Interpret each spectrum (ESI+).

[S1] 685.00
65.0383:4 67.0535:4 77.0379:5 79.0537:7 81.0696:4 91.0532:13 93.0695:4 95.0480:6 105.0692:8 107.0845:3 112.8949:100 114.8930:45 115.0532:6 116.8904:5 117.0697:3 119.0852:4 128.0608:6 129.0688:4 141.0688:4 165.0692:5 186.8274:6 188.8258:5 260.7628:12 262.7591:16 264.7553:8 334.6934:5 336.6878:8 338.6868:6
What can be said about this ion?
Reads as inorganic or metal-containing ion. Estimated probability 0.80. Observed at 501 s.

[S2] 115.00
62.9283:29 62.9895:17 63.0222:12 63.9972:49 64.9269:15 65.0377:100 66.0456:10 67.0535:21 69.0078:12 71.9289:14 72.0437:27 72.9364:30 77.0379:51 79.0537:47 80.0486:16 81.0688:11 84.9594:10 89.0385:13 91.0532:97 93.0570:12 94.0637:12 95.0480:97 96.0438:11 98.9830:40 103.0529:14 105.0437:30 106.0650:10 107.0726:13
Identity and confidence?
Unknown. Observed at 224 s.

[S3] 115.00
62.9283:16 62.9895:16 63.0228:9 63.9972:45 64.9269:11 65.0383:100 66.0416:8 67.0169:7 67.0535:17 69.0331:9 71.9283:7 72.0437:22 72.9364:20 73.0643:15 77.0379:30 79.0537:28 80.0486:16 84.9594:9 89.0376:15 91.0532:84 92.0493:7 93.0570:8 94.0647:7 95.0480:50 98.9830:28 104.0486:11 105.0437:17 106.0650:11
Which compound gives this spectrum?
No annotation. Observed at 149 s.

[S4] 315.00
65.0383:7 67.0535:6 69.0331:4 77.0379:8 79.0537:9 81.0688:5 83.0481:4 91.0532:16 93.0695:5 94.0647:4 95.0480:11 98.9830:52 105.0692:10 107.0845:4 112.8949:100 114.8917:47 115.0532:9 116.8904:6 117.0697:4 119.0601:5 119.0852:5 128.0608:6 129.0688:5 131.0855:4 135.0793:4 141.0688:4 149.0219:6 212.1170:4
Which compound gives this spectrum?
Reads as inorganic or metal-containing ion. A better scan would help confirm this. Estimated probability 0.78. Observed at 181 s.

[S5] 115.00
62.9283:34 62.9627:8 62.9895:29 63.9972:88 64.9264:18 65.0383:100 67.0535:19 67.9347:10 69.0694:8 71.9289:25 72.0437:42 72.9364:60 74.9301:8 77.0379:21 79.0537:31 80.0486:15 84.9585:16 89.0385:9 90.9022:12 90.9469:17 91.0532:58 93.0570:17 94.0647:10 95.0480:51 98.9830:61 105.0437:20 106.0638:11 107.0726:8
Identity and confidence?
Not annotated. Observed at 872 s.

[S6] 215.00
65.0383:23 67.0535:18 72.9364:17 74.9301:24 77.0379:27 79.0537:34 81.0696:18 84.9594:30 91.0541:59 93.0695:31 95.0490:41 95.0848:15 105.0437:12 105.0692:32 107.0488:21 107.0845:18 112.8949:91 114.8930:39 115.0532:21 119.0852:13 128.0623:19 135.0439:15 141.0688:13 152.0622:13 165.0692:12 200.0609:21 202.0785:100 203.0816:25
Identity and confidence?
By mass alone: 107.0488 C7H7O+, 95.0490 C6H7O+, 91.0541 C7H7+, 65.0383 C5H5+. Often a marker: 91.0541 (benzyl or tropylium); isomers are possible. Observed at 501 s.

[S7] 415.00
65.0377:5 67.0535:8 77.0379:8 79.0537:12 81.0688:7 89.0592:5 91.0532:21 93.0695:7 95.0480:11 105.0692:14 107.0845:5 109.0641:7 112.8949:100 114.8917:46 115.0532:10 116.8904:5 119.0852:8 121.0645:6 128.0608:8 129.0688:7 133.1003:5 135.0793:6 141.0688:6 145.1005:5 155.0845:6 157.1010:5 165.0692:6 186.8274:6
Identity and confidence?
Reads as inorganic or metal-containing ion. A better scan would help confirm this. Estimated probability 0.78. Observed at 257 s.

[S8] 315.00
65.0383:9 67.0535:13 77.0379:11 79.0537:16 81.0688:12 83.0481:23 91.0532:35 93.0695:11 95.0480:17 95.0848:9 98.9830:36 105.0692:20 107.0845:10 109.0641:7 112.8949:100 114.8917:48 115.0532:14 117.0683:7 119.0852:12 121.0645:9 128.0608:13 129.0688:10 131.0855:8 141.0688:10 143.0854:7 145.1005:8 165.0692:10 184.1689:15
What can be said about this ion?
Reads as inorganic or metal-containing ion. A better scan would help confirm this. Estimated probability 0.78. Observed at 325 s.

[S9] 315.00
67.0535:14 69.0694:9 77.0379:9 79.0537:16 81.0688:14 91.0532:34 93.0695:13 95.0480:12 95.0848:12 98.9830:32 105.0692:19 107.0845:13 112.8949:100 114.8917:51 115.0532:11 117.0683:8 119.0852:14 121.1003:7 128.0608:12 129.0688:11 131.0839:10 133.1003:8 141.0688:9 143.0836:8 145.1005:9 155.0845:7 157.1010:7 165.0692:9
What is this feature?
Reads as inorganic or metal-containing ion. A better scan would help confirm this. Estimated probability 0.78. Observed at 500 s.

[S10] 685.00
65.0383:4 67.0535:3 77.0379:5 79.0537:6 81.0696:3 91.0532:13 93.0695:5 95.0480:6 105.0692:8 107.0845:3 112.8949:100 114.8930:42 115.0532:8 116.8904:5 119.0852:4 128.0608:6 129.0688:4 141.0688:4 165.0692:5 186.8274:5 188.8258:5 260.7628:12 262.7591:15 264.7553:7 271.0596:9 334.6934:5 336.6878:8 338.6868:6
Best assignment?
Reads as inorganic or metal-containing ion. Estimated probability 0.80. Observed at 426 s.

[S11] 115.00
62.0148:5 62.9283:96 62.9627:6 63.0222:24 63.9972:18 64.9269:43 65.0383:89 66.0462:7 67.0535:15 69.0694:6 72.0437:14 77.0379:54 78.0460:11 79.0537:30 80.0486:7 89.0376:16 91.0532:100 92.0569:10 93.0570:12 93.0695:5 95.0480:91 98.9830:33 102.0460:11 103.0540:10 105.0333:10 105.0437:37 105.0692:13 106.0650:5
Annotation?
No confident match or formula. Observed at 682 s.

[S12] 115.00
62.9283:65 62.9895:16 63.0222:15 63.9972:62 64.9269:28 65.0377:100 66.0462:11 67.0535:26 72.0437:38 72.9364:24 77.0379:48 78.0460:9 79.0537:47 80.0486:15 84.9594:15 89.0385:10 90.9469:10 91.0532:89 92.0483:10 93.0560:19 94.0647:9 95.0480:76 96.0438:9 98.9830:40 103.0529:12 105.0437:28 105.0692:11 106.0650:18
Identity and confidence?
Unassigned. Observed at 483 s.

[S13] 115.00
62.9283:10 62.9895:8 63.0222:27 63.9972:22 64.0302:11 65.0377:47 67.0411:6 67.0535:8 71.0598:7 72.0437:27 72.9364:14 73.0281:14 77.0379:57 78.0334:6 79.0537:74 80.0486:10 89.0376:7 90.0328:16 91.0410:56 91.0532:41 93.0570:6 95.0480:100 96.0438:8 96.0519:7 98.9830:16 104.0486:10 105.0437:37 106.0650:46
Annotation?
No confident match or formula. Observed at 98 s.

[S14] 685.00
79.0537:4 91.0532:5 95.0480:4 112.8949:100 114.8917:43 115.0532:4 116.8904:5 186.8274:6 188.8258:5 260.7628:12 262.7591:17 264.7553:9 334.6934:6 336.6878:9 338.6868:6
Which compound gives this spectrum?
Reads as inorganic or metal-containing ion. Estimated probability 0.80. Observed at 234 s.

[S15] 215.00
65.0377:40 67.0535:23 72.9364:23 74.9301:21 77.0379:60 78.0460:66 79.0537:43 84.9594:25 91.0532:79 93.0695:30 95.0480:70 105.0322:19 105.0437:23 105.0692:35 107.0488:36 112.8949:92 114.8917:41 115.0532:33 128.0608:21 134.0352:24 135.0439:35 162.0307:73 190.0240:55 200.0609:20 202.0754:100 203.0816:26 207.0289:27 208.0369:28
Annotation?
By mass alone: 107.0488 C7H7O+. Observed at 249 s.

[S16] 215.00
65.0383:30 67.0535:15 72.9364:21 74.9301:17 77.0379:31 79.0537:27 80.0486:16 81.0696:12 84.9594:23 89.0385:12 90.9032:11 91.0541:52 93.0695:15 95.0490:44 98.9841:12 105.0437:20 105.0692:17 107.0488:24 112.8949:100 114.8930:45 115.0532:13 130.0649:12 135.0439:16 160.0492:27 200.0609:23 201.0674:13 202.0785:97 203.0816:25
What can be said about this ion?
By mass alone: 107.0488 C7H7O+, 95.0490 C6H7O+, 91.0541 C7H7+, 89.0385 C7H5+, 65.0383 C5H5+. Often a marker: 91.0541 (benzyl or tropylium); isomers are possible. Observed at 122 s.

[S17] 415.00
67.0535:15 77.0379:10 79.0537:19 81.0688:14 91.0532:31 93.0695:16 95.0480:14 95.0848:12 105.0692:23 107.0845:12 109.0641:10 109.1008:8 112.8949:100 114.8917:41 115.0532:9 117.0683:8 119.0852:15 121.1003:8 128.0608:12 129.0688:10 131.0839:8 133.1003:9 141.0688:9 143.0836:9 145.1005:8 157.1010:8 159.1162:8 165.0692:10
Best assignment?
Reads as inorganic or metal-containing ion. A better scan would help confirm this. Estimated probability 0.78. Observed at 459 s.

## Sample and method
Study organism: Water
Method: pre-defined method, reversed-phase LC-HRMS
Material: river water passive sampler extract
Tags: Network
